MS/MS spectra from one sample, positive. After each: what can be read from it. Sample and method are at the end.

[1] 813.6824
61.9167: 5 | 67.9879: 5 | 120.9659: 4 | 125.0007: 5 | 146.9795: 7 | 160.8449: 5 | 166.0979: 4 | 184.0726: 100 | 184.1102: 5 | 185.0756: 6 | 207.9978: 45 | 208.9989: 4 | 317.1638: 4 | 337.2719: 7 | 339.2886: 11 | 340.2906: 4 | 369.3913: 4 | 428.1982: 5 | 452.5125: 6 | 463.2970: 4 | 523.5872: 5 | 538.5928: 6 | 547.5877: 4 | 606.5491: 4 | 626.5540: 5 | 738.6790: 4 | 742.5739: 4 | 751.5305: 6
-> Ion C47H94N2O6P+, likely [M+H]+ of C47H93N2O6P; structure open. Retention 10.6 min.
Peak assignments: 538.5928 C36H76NO+ | 339.2886 C21H39O3+ | 337.2719 C21H37O3+ | 184.1102 C6H19NO3P+ | 184.0726 C5H15NO4P+ | 125.0007 C2H6O4P+

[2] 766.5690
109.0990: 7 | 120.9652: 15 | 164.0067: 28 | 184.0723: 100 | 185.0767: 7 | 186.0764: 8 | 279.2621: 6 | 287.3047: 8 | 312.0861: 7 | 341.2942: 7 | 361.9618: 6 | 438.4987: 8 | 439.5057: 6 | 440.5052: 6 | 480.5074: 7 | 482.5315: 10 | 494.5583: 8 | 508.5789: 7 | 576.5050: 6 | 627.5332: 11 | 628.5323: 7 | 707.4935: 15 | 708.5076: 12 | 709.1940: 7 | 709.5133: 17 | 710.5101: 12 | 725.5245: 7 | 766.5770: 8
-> Losses from the precursor: C3H9N to 707.4935. No confident formula. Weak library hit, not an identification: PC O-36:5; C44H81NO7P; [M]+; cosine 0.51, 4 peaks. Retention 10.1 min.

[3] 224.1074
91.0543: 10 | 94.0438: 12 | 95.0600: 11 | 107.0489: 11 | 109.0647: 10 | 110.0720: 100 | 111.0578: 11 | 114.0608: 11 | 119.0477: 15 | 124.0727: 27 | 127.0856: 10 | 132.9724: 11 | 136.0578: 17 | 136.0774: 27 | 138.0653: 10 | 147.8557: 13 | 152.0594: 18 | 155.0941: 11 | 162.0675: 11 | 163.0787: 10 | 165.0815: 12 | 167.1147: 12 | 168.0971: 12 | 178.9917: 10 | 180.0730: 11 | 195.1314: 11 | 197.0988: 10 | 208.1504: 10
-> Low-mass fragments fit 91.0543 C7H7+. Formula candidates: C15H14NO+ 0.10. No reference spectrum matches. Retention 3.0 min.

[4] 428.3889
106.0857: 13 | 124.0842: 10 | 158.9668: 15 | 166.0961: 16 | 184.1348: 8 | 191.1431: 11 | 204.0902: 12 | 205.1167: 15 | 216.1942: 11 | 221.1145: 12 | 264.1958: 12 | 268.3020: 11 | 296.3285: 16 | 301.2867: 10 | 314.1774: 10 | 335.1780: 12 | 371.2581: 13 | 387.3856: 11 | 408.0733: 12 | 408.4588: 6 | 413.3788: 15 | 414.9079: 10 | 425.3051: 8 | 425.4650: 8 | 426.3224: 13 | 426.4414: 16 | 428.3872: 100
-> Tentative composition C29H50NO+. Much of the strong signal is not assigned to this ion. Retention 11.3 min.

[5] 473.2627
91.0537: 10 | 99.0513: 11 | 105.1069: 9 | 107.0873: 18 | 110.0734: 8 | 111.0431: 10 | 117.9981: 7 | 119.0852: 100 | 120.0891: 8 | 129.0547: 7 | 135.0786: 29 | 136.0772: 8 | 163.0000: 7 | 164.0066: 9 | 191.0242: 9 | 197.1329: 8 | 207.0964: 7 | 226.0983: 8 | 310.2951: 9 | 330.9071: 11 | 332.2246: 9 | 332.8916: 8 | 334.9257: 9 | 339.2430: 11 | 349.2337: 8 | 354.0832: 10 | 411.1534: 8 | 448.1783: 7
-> Low-mass fragments fit 119.0852 C9H11+, 91.0537 C7H7+. No confident formula. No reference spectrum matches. Retention 5.6 min.

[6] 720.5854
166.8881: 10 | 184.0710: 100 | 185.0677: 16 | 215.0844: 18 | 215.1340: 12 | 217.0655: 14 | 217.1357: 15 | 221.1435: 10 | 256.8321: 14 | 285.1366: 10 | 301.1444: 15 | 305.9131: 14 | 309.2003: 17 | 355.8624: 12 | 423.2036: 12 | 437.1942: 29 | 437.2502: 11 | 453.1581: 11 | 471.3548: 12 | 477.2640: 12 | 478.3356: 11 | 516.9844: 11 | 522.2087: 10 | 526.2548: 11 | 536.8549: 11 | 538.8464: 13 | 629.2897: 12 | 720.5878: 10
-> Tentative composition C40H83NO7P+. This scan alone may not settle the call. Retention 5.8 min.

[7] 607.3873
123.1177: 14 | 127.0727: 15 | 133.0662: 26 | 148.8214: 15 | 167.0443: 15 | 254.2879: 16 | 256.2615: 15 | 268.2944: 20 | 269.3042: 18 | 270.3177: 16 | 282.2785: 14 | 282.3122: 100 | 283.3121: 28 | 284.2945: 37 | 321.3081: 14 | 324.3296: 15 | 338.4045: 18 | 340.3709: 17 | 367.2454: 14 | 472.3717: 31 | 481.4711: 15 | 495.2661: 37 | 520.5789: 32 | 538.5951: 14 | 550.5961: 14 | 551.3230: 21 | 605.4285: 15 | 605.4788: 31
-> Losses from the precursor: C4H8 to 551.3230. Low-mass fragments fit 123.1177 C9H15+. No confident formula. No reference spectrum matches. Retention 10.3 min.

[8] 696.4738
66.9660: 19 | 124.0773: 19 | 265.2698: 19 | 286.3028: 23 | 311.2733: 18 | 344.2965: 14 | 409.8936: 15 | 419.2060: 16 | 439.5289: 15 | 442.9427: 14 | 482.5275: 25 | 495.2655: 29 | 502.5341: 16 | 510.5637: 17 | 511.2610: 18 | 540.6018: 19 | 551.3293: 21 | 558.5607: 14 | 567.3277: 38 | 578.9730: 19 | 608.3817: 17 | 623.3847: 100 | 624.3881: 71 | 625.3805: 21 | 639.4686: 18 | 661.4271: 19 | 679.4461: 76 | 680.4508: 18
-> Tentative composition C37H72KNO6P+. This ion alone may not settle the call. Retention 10.0 min.

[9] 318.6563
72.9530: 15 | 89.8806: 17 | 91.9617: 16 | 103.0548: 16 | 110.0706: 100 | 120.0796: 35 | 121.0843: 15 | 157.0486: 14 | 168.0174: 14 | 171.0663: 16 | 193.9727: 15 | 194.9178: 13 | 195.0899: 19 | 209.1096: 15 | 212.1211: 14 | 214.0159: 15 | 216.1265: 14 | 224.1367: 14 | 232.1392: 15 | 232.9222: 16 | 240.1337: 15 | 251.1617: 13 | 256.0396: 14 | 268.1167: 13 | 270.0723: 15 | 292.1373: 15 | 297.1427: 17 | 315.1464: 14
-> Low-mass fragments fit 110.0706 C5H8N3+, 103.0548 C8H7+. No confident formula. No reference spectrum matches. Retention 3.9 min.

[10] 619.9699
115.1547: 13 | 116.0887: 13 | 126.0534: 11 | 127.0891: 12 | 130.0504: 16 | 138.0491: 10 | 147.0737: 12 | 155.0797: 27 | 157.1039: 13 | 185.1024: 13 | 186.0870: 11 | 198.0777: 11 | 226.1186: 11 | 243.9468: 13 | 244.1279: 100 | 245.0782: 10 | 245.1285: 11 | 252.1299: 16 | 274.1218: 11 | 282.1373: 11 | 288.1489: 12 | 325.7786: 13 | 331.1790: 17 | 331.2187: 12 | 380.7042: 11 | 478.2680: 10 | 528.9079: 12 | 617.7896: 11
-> Losses from the precursor: C3H9NO2 to 528.9079. Low-mass fragments fit 130.0504 C5H8NO3+. No confident formula. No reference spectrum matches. Retention 2.7 min.

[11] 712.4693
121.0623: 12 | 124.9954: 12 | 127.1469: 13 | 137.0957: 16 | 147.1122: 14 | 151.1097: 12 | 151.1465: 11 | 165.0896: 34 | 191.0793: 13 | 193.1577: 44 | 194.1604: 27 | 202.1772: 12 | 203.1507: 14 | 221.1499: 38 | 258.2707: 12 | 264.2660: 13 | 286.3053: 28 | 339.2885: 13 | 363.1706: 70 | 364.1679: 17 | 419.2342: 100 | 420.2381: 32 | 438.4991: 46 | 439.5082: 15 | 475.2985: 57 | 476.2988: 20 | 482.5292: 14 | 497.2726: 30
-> Low-mass fragments fit 147.1122 C6H15N2O2+, 127.1469 C9H19+. No confident formula. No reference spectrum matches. Retention 10.2 min.

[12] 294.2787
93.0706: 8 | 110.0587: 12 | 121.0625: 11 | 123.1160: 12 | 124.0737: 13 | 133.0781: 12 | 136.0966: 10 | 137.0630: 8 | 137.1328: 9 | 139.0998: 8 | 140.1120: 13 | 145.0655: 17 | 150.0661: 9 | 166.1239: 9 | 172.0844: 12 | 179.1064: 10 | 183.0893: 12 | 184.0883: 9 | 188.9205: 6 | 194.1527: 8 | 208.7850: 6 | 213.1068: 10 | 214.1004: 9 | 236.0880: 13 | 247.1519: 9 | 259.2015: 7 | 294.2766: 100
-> Tentative composition C19H36NO+. Retention 9.4 min.

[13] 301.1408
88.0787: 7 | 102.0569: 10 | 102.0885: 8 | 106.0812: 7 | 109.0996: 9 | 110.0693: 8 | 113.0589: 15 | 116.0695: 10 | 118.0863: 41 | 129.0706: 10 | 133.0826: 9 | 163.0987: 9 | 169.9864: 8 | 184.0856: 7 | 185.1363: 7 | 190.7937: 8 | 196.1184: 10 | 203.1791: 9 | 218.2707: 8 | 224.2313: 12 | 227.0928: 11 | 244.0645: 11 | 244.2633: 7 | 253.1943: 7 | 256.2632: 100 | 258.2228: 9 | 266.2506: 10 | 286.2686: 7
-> Low-mass fragments fit 129.0706 C10H9+, 118.0863 C5H12NO2+, 116.0695 C5H10NO2+. No confident formula. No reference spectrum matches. Retention 5.6 min.

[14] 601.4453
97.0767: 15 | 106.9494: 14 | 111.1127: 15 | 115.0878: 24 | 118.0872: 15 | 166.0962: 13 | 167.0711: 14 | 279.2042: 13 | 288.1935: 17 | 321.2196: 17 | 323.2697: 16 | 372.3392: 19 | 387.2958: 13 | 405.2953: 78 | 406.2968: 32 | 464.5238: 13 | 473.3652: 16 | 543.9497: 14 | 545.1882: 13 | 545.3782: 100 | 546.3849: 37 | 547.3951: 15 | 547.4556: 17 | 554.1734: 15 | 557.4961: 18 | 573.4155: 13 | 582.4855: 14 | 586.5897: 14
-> Losses from the precursor: C2H4 to 573.4155. Low-mass fragments fit 118.0872 C5H12NO2+, 97.0767 C5H9N2+. No confident formula. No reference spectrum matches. Retention 10.7 min.

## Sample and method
Organism listed for the study: Pseudomonas aeruginosa group
Instrument: maXis
Material: sputum (uncultured)
Dataset: WinCF pH Experiments
Repository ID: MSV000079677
